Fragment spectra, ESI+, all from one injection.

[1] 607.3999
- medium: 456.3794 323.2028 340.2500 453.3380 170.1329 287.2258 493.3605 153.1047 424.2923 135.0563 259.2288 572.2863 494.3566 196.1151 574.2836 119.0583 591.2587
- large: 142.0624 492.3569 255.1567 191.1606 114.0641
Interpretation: No annotation. tR 264 s.

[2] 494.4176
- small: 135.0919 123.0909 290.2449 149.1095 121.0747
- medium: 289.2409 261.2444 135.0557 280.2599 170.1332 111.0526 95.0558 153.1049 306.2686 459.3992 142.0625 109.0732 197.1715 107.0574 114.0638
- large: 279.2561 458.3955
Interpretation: Losses from the precursor: 2 H2O to 458.3955. By mass alone: 135.0919 C8H11N2+. tR 262 s.

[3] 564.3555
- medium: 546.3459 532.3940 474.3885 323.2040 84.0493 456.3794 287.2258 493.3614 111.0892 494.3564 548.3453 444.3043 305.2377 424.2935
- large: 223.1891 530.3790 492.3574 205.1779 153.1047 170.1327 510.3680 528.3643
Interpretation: Not annotated. tR 280 s.

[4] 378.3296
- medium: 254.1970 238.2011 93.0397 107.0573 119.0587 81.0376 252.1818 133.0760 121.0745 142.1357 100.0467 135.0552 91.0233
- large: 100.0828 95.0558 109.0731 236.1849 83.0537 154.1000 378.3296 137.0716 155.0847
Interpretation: By mass alone: 133.0760 C8H9N2+. tR 251 s.

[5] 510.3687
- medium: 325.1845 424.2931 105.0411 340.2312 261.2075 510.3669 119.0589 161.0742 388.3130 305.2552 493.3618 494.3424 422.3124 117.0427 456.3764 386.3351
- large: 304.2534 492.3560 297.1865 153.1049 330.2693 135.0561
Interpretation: Losses from the precursor: H2O to 492.3560. tR 251 s.

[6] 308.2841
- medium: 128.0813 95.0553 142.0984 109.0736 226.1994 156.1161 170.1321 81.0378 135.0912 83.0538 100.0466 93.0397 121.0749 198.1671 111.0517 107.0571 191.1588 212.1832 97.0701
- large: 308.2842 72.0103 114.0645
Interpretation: No confident match or formula. tR 270 s.

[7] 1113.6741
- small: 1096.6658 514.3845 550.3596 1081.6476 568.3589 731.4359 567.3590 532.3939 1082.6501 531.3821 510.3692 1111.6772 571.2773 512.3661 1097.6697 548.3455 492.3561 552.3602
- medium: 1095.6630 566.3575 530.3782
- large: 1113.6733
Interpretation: Losses from the precursor: H2O to 1095.6630, CH4O to 1081.6476. tR 251 s.

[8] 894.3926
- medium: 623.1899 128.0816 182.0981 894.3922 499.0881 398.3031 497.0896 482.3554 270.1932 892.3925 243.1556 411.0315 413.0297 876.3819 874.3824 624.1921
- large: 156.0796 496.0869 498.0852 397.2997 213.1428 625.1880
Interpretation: Losses from the precursor: H2O to 876.3819, HF to 874.3824. By mass alone: 128.0816 C5H10N3O+. tR 257 s.

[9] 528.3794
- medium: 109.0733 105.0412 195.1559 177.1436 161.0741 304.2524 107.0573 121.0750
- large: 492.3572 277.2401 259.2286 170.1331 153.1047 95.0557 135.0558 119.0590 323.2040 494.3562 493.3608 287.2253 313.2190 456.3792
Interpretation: Losses from the precursor: 2 H2O to 492.3572. tR 235 s.

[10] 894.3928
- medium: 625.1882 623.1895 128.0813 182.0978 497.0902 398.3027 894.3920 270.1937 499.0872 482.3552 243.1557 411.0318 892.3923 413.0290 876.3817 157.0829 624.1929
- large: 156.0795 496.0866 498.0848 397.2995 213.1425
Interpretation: Losses from the precursor: H2O to 876.3817. By mass alone: 128.0813 C5H10N3O+. tR 256 s.

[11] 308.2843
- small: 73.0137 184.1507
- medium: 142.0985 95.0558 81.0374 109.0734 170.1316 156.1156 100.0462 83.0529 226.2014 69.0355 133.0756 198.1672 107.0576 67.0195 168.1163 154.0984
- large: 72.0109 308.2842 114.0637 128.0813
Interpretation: Unknown. tR 276 s.

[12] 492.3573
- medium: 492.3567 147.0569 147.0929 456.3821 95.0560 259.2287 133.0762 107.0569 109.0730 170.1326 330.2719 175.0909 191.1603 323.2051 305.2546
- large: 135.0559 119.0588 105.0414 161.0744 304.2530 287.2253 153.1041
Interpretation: By mass alone: 133.0762 C8H9N2+. tR 240 s.

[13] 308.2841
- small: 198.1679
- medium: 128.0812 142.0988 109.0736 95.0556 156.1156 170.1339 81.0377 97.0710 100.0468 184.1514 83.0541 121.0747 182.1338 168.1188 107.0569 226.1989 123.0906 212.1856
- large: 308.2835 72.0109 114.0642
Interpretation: No confident match or formula. tR 273 s.

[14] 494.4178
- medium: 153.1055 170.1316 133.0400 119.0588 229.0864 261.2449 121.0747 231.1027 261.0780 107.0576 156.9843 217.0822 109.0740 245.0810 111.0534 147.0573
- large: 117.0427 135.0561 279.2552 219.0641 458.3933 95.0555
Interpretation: No confident match or formula. tR 267 s.

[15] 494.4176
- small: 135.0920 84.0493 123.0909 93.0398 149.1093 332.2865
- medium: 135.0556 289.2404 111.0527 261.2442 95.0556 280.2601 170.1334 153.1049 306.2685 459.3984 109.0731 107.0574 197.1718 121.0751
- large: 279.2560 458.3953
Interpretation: Losses from the precursor: 2 H2O to 458.3953. By mass alone: 135.0920 C8H11N2+. tR 265 s.

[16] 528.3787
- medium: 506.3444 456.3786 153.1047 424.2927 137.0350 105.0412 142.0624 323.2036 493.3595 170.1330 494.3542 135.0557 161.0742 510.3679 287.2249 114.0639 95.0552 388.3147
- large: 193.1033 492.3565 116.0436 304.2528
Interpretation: Losses from the precursor: H2O to 510.3679, 2 H2O to 492.3565. tR 249 s.

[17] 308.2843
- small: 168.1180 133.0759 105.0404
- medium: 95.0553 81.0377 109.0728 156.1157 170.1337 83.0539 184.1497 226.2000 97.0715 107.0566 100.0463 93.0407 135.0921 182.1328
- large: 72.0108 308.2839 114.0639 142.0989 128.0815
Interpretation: No confident match or formula. tR 274 s.

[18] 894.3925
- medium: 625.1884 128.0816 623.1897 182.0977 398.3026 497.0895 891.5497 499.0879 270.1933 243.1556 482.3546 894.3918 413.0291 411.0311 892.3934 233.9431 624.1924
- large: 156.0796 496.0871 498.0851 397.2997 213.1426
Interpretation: By mass alone: 128.0816 C5H10N3O+. tR 259 s.

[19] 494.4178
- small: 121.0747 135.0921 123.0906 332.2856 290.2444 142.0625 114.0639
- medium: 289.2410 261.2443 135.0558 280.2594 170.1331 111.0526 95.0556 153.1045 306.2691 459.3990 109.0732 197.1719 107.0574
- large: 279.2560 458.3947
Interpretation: Losses from the precursor: 2 H2O to 458.3947. By mass alone: 135.0921 C8H11N2+. tR 260 s.

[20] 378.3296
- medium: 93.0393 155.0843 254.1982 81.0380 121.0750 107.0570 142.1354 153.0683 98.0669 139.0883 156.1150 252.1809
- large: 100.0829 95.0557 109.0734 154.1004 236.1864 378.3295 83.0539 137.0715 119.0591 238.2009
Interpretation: By mass alone: 137.0715 C7H9N2O+. tR 252 s.

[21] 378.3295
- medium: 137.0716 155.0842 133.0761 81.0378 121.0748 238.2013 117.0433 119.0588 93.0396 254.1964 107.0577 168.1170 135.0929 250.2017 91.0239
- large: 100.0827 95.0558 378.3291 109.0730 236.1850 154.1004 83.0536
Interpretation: By mass alone: 133.0761 C8H9N2+. tR 249 s.

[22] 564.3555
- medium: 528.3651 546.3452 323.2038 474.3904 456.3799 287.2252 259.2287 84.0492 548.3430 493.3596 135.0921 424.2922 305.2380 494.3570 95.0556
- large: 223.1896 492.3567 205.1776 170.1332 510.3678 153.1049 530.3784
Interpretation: Losses from the precursor: H2O to 546.3452. By mass alone: 135.0921 C8H11N2+. tR 276 s.

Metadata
Sample origin: Moorena bouillonii
MS platform: impact HD
Study design: Crude extracts of field-collected -cultured Moorena bouillonii and related Lyngbya cyanobacteria from many tropical sites were profiled by LC-MS/MS for molecular networking. Samples include QC and analysis blanks; sites include shrimp-associated and non-associated collections.
Latitude and longitude as deposited: 13.44 N, 144.64 E
Setting: Guam
Shrimp association: nonshrimp
Material: cyanobacterial biomass
Extract: dichloromethane-methanol (2:1)
Title: Moorena bouillonii extracts
